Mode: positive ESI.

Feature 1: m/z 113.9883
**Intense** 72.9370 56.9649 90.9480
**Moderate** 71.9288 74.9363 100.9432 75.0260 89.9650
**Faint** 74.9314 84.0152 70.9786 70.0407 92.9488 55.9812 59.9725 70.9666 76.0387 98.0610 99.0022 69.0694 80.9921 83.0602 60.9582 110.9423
Reads as inorganic or metal-containing ion. Estimated probability 0.80. Retention 25.5 min.

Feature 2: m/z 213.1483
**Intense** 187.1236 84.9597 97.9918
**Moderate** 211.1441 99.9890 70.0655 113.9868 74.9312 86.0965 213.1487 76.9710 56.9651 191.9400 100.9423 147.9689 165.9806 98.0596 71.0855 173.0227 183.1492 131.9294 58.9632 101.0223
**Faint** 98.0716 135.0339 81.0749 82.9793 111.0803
Small ions: 71.0855 C5H11+. No confident formula. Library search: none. Retention 25.8 min.

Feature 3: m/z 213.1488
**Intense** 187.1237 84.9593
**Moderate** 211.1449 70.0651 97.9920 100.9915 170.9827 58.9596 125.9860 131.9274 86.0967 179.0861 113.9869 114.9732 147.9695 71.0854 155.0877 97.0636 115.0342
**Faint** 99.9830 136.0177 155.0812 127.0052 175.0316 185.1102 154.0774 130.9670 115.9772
Small ions: 71.0854 C5H11+. No confident formula. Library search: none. Retention 25.8 min.

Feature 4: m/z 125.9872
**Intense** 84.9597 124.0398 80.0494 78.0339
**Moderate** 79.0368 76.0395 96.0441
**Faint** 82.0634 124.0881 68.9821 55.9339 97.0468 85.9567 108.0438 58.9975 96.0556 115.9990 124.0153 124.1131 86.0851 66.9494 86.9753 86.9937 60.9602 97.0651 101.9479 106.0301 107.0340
No confident formula. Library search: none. Retention 25.5 min.

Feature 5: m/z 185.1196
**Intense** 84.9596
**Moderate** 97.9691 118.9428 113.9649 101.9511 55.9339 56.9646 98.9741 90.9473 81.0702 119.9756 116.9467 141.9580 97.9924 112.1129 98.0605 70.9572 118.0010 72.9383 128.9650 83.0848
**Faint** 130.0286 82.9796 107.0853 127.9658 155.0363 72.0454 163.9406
No confident formula. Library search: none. Retention 25.9 min.

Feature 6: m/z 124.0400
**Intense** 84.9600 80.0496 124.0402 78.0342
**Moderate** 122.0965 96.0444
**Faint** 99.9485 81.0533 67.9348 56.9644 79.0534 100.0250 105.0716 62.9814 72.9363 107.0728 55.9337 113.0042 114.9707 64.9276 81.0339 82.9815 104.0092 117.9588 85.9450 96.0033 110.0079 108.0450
C6H6NO2+; most likely C6H5NO2 as [M+H]+. No structure assigned. Estimated probability 0.90. Retention 25.7 min.
Fragment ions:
  124.0402 precursor
  96.0444 C5H6NO+
  80.0496 C5H6N+
  78.0342 C5H4N+

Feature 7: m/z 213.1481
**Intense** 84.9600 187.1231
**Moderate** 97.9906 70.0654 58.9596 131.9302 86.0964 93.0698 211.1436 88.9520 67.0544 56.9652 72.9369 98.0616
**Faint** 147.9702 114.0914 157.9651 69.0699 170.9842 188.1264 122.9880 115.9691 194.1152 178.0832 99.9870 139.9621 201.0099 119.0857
Small ions: 93.0698 C7H9+, 69.0699 C5H9+, 67.0544 C5H7+. No confident formula. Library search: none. Retention 25.8 min.

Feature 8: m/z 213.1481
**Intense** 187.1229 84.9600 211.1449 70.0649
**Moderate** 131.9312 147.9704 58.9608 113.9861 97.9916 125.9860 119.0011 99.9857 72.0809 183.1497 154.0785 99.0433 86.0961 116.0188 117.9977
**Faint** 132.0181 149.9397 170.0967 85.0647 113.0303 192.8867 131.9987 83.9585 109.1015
Small ions: 109.1015 C8H13+. No confident formula. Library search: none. Retention 25.9 min.

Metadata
Acquired on: maXis
Sample metadata: run type: blank
Title: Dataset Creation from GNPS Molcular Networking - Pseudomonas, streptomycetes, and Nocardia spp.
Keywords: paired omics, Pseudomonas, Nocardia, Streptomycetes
